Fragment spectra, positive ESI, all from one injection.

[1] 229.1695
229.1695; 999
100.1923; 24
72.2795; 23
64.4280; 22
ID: Best ion formula, uncertain: C15H21N2+. A better scan would help confirm this. tR 582 s.

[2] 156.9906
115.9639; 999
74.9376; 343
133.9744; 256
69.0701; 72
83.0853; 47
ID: Likely inorganic or metal-containing ion. tR 583 s.

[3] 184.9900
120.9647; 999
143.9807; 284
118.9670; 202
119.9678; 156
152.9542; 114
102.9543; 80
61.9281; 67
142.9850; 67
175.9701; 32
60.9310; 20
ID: Likely inorganic or metal-containing ion. tR 582 s.

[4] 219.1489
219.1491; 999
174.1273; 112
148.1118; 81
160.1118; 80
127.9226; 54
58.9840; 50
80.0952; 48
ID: Ion C13H19N2O+, likely [M+H]+ of C13H18N2O; structure open. tR 582 s.
Fragment ions: 148.1118 C10H14N+ (loss of C3H5NO); 160.1118 C11H14N+ (loss of C2H5NO); 174.1273 C12H16N+ (loss of CH3NO); 219.1491 precursor

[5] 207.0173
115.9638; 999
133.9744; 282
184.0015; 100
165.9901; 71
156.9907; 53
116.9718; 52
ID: Likely inorganic or metal-containing ion. tR 583 s.

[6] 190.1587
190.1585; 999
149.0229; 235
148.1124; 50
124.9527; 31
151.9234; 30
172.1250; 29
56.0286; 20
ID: Best ion formula, uncertain: C13H20N+. A better scan would help confirm this. tR 590 s.

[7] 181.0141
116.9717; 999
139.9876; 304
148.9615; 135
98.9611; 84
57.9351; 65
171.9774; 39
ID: Likely inorganic or metal-containing ion. tR 591 s.

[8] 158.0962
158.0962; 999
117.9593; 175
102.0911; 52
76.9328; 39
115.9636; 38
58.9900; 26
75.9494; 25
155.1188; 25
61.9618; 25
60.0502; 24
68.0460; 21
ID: Likely inorganic or metal-containing ion. A better scan would help confirm this. tR 586 s.

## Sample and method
Organism: Rattus
Mass spectrometer: Q Exactive
Preparation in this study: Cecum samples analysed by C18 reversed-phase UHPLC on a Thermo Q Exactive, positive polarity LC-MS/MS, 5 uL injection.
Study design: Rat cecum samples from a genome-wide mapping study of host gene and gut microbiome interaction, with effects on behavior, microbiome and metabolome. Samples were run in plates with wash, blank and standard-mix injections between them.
Material: cecum
Method: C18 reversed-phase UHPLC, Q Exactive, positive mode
Project: SEED - Rat Cecum
MassIVE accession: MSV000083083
